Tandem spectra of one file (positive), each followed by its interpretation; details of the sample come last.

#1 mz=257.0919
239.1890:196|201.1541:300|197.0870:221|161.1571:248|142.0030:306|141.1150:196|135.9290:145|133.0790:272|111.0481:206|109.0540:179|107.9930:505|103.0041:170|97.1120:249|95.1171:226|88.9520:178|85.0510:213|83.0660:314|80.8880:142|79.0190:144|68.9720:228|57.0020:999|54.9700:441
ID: Unknown. It comes off at 59.0 min.

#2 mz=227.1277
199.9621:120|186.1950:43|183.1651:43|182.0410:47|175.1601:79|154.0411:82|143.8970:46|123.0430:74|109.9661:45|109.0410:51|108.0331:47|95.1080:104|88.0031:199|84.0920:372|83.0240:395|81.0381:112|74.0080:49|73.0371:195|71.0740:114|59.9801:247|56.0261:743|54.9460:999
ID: The ion is C12H19O4+. This scan alone may not settle the call. Some main peaks are unassigned, so the spectrum may be mixed. It comes off at 59.0 min.

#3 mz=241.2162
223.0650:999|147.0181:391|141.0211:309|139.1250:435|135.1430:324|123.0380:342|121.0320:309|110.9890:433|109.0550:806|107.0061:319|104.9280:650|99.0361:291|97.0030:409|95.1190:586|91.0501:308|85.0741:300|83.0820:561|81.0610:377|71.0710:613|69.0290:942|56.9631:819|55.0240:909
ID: Best ion formula, uncertain: C15H29O2+. Some main peaks are unassigned, so the spectrum may be mixed. It comes off at 59.0 min.

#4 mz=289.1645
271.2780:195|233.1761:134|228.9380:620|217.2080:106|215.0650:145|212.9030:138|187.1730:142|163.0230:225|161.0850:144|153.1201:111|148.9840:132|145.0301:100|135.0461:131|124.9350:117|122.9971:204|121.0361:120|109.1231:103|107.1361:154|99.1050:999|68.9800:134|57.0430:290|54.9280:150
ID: No confident match or formula. It comes off at 59.0 min.

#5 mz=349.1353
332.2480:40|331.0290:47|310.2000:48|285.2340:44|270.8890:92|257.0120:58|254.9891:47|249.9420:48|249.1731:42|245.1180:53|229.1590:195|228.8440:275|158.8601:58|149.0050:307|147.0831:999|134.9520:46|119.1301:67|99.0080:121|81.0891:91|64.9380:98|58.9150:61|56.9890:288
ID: Best ion formula, uncertain: C22H22O2P+. Some main peaks are unassigned, so the spectrum may be mixed. It comes off at 59.0 min.

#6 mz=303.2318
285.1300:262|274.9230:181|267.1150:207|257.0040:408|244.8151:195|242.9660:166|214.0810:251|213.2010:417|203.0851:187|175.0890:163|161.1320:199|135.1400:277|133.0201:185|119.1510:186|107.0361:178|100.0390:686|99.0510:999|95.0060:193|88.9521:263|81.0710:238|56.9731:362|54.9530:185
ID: Best ion formula, uncertain: C20H31O2+. Some main peaks are unassigned, so the spectrum may be mixed. It comes off at 59.0 min.

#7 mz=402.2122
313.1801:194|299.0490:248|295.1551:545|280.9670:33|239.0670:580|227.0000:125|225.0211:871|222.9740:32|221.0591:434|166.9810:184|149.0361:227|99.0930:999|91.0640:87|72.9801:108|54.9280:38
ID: Likely siloxane background ion. This scan alone may not settle the call. (p = 0.93). It comes off at 59.0 min.

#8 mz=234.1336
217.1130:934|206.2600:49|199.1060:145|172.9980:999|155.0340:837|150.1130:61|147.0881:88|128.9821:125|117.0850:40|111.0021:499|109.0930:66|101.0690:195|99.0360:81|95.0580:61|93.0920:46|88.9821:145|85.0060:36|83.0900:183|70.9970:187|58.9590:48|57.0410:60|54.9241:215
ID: Best ion formula, uncertain: C10H20NO5+. This scan alone may not settle the call. Some main peaks are unassigned, so the spectrum may be mixed. It comes off at 59.0 min.

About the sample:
Species: Homo sapiens
Acquired on: Orbitrap Eclipse
Preparation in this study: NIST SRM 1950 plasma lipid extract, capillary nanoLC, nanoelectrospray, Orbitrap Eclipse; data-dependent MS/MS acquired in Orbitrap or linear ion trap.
Method: MS/MS in quadrupole linear ion trap
Material: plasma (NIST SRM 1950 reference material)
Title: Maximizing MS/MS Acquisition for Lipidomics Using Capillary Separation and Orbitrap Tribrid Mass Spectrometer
